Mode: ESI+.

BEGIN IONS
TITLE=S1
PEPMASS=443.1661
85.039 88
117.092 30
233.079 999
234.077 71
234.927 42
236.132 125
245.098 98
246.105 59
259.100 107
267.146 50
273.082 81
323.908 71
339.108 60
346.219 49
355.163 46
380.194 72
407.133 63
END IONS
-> Ion formula probably C22H28NaO8+. This scan alone may not settle the call. Confidence 0.67. tR 3.4 min.
Peaks: m/z 245.098 C9H18NaO6+; m/z 339.108 C16H19O8+

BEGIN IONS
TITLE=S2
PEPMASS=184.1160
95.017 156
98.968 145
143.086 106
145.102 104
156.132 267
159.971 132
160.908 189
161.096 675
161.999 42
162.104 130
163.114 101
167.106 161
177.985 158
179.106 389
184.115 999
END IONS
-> No annotation. tR 3.4 min.

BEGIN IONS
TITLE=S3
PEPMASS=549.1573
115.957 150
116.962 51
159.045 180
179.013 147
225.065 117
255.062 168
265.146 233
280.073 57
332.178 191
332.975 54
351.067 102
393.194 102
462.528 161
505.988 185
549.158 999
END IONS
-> Ion formula probably C24H30NaO13+. This scan alone may not settle the call. tR 3.4 min.

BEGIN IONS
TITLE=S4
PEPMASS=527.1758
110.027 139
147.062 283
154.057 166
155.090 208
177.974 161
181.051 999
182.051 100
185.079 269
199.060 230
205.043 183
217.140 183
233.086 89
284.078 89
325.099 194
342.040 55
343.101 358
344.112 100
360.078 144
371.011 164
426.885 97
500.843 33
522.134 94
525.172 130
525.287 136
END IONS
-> Likely formula C24H30O13 ([M+H]+, ion C24H31O13+). This scan alone may not settle the call. Confidence 0.74. tR 3.4 min.
Ranked candidates for C24H30O13 [M+H]+: COc1cc(C(=O)OCC2OC(Oc3cc(OC)c(OC)c(OC)c3)C(O)C(O)C2O)cc(OC)c1O 0.15; something else 0.85
Peaks: m/z 177.974 C4H2O8+•; m/z 181.051 C9H9O4+; m/z 185.079 C9H13O4+; m/z 199.060 C9H11O5+; m/z 343.101 C15H19O9+; m/z 344.112 C15H20O9+•

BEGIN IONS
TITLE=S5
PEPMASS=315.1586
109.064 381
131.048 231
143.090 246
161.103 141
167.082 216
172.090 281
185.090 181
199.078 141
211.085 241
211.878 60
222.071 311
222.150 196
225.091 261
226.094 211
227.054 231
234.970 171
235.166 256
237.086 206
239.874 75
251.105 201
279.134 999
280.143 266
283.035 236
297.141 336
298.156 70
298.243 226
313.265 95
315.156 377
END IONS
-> Likely formula C19H22O4 ([M+H]+, ion C19H23O4+). Some main peaks are unassigned, so the spectrum may be mixed. tR 3.6 min.

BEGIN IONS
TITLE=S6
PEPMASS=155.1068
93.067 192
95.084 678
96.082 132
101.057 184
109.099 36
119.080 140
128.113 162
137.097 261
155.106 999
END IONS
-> Composition C9H15O2+; not identified further. This scan alone may not settle the call. Some main peaks are unassigned, so the spectrum may be mixed. tR 3.7 min.

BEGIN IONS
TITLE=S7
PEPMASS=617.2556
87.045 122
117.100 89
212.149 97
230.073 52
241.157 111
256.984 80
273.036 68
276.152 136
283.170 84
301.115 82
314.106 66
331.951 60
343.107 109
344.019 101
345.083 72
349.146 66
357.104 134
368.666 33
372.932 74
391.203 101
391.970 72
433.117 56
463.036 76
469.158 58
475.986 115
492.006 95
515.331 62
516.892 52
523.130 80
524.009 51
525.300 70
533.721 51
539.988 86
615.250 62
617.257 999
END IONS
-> Ion formula probably C30H42NaO12+. This scan alone may not settle the call. tR 3.7 min.

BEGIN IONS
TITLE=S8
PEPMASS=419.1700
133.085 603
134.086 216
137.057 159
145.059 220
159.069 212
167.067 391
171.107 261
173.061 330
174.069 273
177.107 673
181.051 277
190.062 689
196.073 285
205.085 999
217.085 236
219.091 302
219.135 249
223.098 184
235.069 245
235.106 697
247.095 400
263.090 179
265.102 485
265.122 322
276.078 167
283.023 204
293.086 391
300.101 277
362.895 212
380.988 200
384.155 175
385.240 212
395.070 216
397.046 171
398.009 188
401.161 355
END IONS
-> Composition C22H27O8+; not identified further. This scan alone may not settle the call. Some main peaks are unassigned, so the spectrum may be mixed. tR 3.8 min.

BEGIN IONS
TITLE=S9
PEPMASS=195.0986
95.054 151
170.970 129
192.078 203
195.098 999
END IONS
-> Ion formula probably C9H16NaO3+. This scan alone may not settle the call. tR 3.8 min.

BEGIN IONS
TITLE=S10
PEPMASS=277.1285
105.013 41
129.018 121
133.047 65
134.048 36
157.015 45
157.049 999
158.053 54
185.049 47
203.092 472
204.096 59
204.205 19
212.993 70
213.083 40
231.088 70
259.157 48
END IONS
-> Tentatively Triethyl citrate, CCOC(=O)CC(O)(CC(=O)OCC)C(=O)OCC (C12H20O7, [M+H]+). Likely class: Carboxylic acids and derivatives. This scan alone may not settle the call. Confidence 0.66. tR 3.9 min.
Ranked candidates for C12H20O7 [M+H]+: Triethyl citrate, CCOC(=O)CC(O)(CC(=O)OCC)C(=O)OCC 0.66; something else 0.34
Peaks: m/z 129.018 C5H5O4+; m/z 157.049 C7H9O4+; m/z 203.092 C9H15O5+; m/z 231.088 C10H15O6+

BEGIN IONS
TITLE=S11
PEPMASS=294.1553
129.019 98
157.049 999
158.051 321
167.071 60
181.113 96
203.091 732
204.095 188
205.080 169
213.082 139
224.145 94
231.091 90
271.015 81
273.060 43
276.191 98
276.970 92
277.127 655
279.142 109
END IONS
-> [M+NH4]+ of C12H20O7; a weak lead is Triethyl citrate, CCOC(=O)CC(O)(CC(=O)OCC)C(=O)OCC or something close to it. Another ion of the same compound would help confirm this. Confidence 0.56. tR 3.9 min.
Peaks: m/z 129.019 C5H5O4+; m/z 157.049 C7H9O4+; m/z 167.071 C9H11O3+; m/z 203.091 C9H15O5+; m/z 277.127 C12H21O7+

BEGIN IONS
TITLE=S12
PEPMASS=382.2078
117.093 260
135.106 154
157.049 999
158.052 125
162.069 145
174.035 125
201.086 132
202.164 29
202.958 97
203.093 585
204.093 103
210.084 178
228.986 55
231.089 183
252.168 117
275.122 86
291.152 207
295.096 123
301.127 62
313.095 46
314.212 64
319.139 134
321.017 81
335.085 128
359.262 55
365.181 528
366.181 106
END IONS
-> Composition C16H32NO9+; not identified further. This scan alone may not settle the call. Confidence 0.94. tR 4.0 min.
Peaks: m/z 157.049 C7H9O4+; m/z 162.069 C10H10O2+•; m/z 203.093 C12H13NO2+•; m/z 204.093 C16H12+•; m/z 301.127 C14H21O7+; m/z 319.139 C14H23O8+; m/z 365.181 C16H29O9+

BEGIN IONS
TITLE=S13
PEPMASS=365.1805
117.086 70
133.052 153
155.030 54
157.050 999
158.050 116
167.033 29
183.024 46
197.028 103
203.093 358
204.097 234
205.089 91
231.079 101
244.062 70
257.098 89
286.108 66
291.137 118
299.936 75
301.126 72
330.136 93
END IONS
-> Likely formula C16H28O9 ([M+H]+, ion C16H29O9+). Likely class: Carboxylic acids and derivatives. Another ion of the same compound would help confirm this. Confidence 0.83. tR 4.0 min.
Peaks: m/z 157.050 C7H9O4+; m/z 197.028 C5H9O8+; m/z 301.126 C14H21O7+

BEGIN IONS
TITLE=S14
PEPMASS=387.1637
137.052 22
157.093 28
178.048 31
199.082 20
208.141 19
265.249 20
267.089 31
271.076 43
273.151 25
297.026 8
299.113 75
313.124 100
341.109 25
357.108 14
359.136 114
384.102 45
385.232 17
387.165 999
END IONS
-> Composition C16H28NaO9+; not identified further. This scan alone may not settle the call. tR 4.0 min.

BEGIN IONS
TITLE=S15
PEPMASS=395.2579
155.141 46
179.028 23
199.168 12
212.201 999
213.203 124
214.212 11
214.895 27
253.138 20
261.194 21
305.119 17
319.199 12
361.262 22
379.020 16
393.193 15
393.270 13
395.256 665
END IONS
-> Ion formula probably C18H39N2O5S+. This scan alone may not settle the call. Confidence 0.70. tR 4.1 min.
Ranked candidates for C18H38N2O5S [M+H]+: CCCCCCCCCC(=O)NCCC[N+](C)(C)CC(O)CS(=O)(=O)[O-] 0.23; something else 0.77
Peaks: m/z 212.201 C13H26NO+; m/z 395.256 C18H39N2O5S+ precursor

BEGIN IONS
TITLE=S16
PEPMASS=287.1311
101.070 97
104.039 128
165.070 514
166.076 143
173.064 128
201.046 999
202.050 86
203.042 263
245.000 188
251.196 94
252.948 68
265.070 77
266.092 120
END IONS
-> Likely 1-[(4-Chlorophenyl)phenylmethyl]piperazine, Clc1ccc(C(c2ccccc2)N2CCNCC2)cc1 (C17H19ClN2, [M+H]+). Likely class: Benzene and substituted derivatives. Confidence 0.71. tR 4.1 min.
Ranked candidates for C17H19ClN2 [M+H]+: 1-[(4-Chlorophenyl)phenylmethyl]piperazine, Clc1ccc(C(c2ccccc2)N2CCNCC2)cc1 0.71; 1-[(2-chlorophenyl)-phenylmethyl]piperazine, Clc1ccccc1C(c1ccccc1)N1CCNCC1 0.10; something else 0.19
Peaks: m/z 165.070 C13H9+; m/z 201.046 C13H10Cl+ (piece *C(c1ccccc1)c1ccc(Cl)cc1)

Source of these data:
Sample origin: Homo sapiens
MS platform: maXis
Study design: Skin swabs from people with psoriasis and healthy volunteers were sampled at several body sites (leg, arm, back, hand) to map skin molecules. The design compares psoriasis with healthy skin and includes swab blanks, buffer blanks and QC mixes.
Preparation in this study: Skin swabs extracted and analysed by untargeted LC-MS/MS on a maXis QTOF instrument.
Material: skin swab
Clinical group: healthy
Data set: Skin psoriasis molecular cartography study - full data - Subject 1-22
Tags: Skin, Psoriasis
